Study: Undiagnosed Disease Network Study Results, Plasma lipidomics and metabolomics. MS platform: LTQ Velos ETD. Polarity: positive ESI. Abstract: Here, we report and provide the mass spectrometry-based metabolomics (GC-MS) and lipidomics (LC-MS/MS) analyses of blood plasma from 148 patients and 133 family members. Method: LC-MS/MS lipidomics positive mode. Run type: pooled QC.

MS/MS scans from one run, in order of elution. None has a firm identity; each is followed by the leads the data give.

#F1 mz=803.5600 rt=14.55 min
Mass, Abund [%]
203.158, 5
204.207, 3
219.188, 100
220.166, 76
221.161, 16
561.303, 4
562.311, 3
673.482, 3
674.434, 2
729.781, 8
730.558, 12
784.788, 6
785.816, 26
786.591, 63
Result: Ion formula probably C48H73N4O6+. What was isolated is the M+2 isotope of that ion.

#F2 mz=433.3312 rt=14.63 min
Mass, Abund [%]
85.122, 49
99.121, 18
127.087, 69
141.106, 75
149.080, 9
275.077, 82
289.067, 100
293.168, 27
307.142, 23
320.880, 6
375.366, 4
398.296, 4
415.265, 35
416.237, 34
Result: Ion formula probably C27H45O4+. A better scan would help confirm this. Some main peaks are unassigned, so the spectrum may be mixed.

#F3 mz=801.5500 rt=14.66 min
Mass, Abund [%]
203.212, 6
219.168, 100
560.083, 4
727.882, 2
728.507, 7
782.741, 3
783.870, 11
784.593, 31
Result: Ion formula probably C48H73N4O6+. A better scan would help confirm this. Some main peaks are unassigned, so the spectrum may be mixed.

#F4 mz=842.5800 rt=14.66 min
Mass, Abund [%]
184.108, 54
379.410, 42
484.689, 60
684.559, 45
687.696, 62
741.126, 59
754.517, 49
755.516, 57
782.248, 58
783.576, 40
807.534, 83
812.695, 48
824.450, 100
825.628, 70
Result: Ion formula probably C50H76N5O6+. This ion alone may not settle the call.

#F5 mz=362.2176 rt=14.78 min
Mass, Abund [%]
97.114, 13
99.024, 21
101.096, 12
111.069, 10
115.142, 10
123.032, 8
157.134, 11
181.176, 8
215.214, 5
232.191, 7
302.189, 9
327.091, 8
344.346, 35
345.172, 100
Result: Composition C17H32NO7+; not identified further. A better scan would help confirm this.

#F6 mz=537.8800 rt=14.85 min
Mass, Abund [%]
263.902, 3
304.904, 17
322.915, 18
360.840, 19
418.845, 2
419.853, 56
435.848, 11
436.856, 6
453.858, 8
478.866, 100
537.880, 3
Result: Reads as inorganic or metal-containing ion. Confidence 0.80.

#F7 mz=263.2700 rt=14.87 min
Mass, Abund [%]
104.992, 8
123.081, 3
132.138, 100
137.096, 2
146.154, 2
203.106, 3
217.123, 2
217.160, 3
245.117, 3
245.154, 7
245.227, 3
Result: Ion formula probably C14H35N2O2+. Confidence 0.74.
Peak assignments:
132.138: C7H18NO+

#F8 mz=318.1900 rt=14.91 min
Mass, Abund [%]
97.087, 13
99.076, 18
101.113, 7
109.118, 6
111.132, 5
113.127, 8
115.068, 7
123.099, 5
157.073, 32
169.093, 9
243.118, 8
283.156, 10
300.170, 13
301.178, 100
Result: Composition C15H28NO6+; not identified further. A better scan would help confirm this. Some main peaks are unassigned, so the spectrum may be mixed.

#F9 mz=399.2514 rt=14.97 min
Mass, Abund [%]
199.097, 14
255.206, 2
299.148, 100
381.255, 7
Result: Composition C18H40O7P+; not identified further. A better scan would help confirm this. Some main peaks are unassigned, so the spectrum may be mixed.

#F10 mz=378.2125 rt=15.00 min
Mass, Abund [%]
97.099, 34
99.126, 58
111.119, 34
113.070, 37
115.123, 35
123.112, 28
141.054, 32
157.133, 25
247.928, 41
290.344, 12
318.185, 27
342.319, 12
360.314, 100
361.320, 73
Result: Small ions: 115.123 C6H15N2+, 113.070 C5H9N2O+. Formula: undetermined. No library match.

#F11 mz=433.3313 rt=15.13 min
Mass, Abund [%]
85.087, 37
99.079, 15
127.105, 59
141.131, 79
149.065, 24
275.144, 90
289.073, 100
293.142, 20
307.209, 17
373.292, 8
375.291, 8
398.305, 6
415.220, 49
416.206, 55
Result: Ion formula probably C27H45O4+. A better scan would help confirm this. Some main peaks are unassigned, so the spectrum may be mixed.

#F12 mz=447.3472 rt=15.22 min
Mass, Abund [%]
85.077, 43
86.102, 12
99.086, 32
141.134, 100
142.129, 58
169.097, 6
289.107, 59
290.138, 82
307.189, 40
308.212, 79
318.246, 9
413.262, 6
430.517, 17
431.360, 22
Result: Ion formula probably C28H47O4+. A better scan would help confirm this. Some main peaks are unassigned, so the spectrum may be mixed.

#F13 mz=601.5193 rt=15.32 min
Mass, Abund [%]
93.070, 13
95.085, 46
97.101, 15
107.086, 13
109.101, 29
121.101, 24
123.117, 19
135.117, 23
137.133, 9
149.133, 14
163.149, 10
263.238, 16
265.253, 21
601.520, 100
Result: C39H69O4+; most likely C39H70O5 as [M+H-H2O]+. No structure assigned. Confidence 0.84.
Peak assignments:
93.070: C7H9+
95.085: C7H11+
97.101: C7H13+
107.086: C8H11+
109.101: C8H13+
121.101: C9H13+
123.117: C9H15+
135.117: C10H15+
137.133: C10H17+
149.133: C11H17+
163.149: C12H19+
263.238: C18H31O+
265.253: C18H33O+
601.520: precursor

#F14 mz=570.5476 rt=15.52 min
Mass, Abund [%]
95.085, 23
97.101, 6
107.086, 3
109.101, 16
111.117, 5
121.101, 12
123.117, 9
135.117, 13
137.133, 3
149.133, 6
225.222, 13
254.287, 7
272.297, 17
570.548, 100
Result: Small ions: 149.133 C11H17+, 137.133 C10H17+, 135.117 C10H15+, 123.117 C9H15+, 121.101 C9H13+, 111.117 C8H15+, 109.101 C8H13+, 107.086 C8H11+, 97.101 C7H13+, 95.085 C7H11+. Formula: undetermined. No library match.

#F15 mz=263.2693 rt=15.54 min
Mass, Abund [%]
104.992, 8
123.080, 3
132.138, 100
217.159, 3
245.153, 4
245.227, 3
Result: Ion formula probably C14H35N2O2+. Confidence 0.74.
Peak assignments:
132.138: C7H18NO+

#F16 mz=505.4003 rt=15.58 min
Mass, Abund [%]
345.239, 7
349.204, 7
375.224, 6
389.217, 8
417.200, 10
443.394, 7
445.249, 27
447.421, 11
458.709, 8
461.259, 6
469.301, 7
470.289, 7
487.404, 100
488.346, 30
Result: Ion formula probably C30H53N2O4+. A better scan would help confirm this.

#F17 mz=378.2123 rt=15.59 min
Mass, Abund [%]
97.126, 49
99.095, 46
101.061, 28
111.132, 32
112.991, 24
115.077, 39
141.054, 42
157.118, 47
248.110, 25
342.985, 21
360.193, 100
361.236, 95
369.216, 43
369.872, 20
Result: Formula: undetermined. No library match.

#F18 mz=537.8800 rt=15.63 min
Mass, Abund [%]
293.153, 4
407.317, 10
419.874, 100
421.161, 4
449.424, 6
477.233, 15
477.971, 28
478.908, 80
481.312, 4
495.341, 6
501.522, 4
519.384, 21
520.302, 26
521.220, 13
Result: Reads as inorganic or metal-containing ion. A better scan would help confirm this. Confidence 0.78.

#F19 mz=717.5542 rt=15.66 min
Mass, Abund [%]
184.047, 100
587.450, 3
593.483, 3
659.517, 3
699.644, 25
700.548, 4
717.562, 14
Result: Tentatively the lipid SM 34:2;O3 (C39H77N2O7P, [M+H]+). A better scan would help confirm this. Confidence 0.69.
Peak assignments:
184.047: C7H8N2O4+•
717.562: precursor

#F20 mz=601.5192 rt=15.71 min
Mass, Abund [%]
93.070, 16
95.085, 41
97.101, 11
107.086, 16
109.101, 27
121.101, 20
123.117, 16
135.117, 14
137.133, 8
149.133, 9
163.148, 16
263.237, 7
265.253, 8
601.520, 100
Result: C39H69O4+; most likely C39H70O5 as [M+H-H2O]+. No structure assigned. Confidence 0.82.
Peak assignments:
93.070: C7H9+
95.085: C7H11+
97.101: C7H13+
107.086: C8H11+
109.101: C8H13+
121.101: C9H13+
123.117: C9H15+
135.117: C10H15+
137.133: C10H17+
149.133: C11H17+
163.148: C12H19+
263.237: C18H31O+
265.253: C18H33O+
601.520: precursor

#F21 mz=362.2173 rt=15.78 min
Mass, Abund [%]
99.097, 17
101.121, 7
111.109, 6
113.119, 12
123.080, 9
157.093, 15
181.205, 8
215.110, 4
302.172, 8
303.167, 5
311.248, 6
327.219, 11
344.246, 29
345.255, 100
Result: Composition C17H32NO7+; not identified further. A better scan would help confirm this.

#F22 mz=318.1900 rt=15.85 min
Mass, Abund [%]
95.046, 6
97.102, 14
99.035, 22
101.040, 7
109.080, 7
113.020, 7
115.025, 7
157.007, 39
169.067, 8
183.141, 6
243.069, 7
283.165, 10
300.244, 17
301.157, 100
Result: Composition C15H28NO6+; not identified further. A better scan would help confirm this. Some main peaks are unassigned, so the spectrum may be mixed.

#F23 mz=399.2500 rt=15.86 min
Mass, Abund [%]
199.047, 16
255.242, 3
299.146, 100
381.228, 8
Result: Composition C18H40O7P+; not identified further. A better scan would help confirm this. Some main peaks are unassigned, so the spectrum may be mixed.

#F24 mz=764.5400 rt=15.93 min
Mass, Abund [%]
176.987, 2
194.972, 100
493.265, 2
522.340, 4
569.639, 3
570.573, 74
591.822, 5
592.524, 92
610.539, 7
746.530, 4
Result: Ion formula probably C40H79NO10P+. A better scan would help confirm this. Confidence 0.73.
Peak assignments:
610.539: C37H72NO5+

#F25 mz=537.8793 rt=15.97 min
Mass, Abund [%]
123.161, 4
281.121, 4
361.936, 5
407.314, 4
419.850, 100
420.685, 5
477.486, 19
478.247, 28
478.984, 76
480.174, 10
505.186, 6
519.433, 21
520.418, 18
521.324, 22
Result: Reads as inorganic or metal-containing ion. A better scan would help confirm this. Confidence 0.78.

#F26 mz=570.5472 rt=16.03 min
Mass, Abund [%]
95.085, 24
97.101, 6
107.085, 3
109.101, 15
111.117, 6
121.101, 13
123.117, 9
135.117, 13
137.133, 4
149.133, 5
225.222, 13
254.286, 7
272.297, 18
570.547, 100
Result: Small ions: 149.133 C11H17+, 137.133 C10H17+, 135.117 C10H15+, 123.117 C9H15+, 121.101 C9H13+, 111.117 C8H15+, 109.101 C8H13+, 107.085 C8H11+, 97.101 C7H13+, 95.085 C7H11+. Formula: undetermined. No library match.

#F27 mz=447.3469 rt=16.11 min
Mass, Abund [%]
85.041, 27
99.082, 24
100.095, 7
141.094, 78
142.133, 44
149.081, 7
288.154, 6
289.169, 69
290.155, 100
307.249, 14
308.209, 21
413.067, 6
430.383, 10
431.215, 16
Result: Ion formula probably C28H47O4+. A better scan would help confirm this. Some main peaks are unassigned, so the spectrum may be mixed.

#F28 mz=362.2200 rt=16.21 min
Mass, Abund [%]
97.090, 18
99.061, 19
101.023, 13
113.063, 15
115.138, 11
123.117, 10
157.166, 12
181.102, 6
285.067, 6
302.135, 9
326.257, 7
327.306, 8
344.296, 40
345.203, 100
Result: Small ions: 123.117 C9H15+, 101.023 C4H5O3+. Formula: undetermined. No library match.

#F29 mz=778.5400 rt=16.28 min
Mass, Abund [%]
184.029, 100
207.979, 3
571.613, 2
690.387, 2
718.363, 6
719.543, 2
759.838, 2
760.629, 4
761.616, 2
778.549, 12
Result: Composition C44H77NO8P+; not identified further. A better scan would help confirm this. Confidence 0.93.
Peak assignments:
184.029: C8H9O3P+•
